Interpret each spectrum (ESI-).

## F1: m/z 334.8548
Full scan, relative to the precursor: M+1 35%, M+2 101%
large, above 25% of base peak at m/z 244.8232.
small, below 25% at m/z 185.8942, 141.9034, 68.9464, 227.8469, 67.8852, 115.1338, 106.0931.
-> Likely inorganic or metal-containing ion. RT 1405 s. CE 21.5.

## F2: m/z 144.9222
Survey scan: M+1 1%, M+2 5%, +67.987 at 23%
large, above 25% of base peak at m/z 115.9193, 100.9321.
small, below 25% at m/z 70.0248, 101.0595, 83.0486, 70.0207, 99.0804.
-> Likely inorganic or metal-containing ion. RT 1406 s. CE 21.5.

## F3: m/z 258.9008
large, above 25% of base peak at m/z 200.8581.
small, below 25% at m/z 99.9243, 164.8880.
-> Likely inorganic or metal-containing ion. This scan alone may not settle the call. RT 1406 s. CE 21.5.

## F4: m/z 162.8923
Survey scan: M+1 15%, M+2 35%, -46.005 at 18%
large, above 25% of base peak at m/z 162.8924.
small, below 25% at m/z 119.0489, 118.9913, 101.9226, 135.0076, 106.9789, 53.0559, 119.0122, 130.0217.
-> Likely inorganic or metal-containing ion. This scan alone may not settle the call. RT 1406 s. CE 21.5.

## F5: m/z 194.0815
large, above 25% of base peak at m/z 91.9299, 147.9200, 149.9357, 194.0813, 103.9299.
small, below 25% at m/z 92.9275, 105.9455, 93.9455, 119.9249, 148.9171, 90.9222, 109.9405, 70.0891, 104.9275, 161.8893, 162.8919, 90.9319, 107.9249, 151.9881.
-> Likely inorganic or metal-containing ion. The spectrum may be mixed. RT 1406 s. CE 21.5.

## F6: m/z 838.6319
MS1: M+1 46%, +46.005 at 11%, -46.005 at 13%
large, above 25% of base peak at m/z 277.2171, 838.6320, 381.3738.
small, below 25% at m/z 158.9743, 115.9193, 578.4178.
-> Ion formula probably C48H89NO8P-. RT 1406 s. CE 21.5.
Fragment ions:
838.6320: C48H89NO8P- precursor
578.4178: C30H61NO7P-
381.3738: C25H49O2-
277.2171: C18H29O2-

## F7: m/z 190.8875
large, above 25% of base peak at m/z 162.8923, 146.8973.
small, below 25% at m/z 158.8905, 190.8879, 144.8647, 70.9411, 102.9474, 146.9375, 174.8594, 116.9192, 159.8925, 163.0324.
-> Likely inorganic or metal-containing ion. RT 1406 s. CE 21.5.

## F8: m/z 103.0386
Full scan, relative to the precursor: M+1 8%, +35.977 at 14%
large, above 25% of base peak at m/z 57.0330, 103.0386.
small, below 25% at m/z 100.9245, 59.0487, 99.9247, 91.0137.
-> Mass differences fit CO2 to 59.0487, CH2O2 to 57.0330. No confident formula. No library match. RT 1407 s. CE 21.5.

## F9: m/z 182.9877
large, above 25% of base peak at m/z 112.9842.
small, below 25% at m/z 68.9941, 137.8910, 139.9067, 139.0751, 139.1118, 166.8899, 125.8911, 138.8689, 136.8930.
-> Likely inorganic or metal-containing ion. The spectrum may be mixed. RT 1407 s. CE 21.5.

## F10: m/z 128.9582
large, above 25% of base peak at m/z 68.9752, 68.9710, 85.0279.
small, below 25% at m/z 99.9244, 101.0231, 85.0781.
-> Likely inorganic or metal-containing ion. The spectrum may be mixed. RT 1407 s. CE 21.5.

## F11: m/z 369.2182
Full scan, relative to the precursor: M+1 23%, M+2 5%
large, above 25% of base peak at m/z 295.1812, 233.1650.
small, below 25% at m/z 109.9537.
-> Ion formula probably C22H29N2O3-. This scan alone may not settle the call. RT 1407 s. CE 21.5.
Fragment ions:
295.1812: C19H23N2O-
233.1650: C14H21N2O-

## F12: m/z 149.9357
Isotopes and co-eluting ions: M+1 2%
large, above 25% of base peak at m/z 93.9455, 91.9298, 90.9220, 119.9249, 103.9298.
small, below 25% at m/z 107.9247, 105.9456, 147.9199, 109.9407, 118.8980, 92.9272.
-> Likely inorganic or metal-containing ion. RT 1407 s. CE 21.5.

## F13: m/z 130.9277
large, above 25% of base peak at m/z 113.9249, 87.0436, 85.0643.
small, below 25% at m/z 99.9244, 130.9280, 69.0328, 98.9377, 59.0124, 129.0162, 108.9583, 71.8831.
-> Likely inorganic or metal-containing ion. The spectrum may be mixed. RT 1408 s. CE 21.5.

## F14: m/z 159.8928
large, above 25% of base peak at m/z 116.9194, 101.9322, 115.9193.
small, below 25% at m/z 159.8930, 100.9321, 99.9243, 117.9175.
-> Likely inorganic or metal-containing ion. The spectrum may be mixed. RT 1408 s. CE 21.5.

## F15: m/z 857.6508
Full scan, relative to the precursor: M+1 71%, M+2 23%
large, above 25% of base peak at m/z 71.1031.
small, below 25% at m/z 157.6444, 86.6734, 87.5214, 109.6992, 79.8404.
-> Ion formula probably C52H89O9-. This scan alone may not settle the call. Some main peaks are unassigned, so the spectrum may be mixed. RT 1408 s. CE 21.5.

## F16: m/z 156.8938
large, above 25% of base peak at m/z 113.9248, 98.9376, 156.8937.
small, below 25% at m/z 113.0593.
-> Likely inorganic or metal-containing ion. The spectrum may be mixed. RT 1408 s. CE 21.5.

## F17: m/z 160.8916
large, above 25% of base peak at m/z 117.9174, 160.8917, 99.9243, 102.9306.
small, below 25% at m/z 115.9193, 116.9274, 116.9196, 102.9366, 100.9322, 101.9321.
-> Likely inorganic or metal-containing ion. The spectrum may be mixed. RT 1408 s. CE 21.5.

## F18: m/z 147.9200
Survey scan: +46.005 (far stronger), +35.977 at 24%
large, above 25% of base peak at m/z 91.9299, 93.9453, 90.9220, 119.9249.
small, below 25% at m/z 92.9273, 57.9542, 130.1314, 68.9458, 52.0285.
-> Likely inorganic or metal-containing ion. RT 1409 s. CE 21.5.

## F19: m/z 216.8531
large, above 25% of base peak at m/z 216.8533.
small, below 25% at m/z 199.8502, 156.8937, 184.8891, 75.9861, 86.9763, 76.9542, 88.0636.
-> Likely inorganic or metal-containing ion. This scan alone may not settle the call. The spectrum may be mixed. RT 1411 s. CE 21.5.

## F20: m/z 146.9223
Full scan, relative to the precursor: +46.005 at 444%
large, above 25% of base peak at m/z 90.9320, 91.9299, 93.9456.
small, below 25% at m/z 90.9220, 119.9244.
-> Likely inorganic or metal-containing ion. RT 1412 s. CE 21.5.

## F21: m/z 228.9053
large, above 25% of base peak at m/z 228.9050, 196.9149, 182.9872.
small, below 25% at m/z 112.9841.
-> Likely inorganic or metal-containing ion. The spectrum may be mixed. RT 1413 s. CE 21.5.

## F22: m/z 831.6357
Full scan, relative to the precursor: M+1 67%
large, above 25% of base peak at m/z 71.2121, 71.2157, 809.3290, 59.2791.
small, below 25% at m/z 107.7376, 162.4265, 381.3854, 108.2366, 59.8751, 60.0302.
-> Ion formula probably C50H87O9-. This scan alone may not settle the call. Some main peaks are unassigned, so the spectrum may be mixed. RT 1415 s. CE 21.5.

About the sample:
Organism or sample type: Solanum lycopersicum
Mass spectrometer: Thermo Q Exactive Plus Orbitrap
Preparation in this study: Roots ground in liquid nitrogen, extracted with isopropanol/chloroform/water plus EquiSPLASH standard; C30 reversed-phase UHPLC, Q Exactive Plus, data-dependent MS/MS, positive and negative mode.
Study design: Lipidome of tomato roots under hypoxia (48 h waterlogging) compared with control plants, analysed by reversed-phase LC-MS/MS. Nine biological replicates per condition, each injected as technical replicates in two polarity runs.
Treatment: hypoxia (48 h waterlogging)
Method: C30 reversed phase, negative mode
Material: roots
Strain: Moneymaker
Extract: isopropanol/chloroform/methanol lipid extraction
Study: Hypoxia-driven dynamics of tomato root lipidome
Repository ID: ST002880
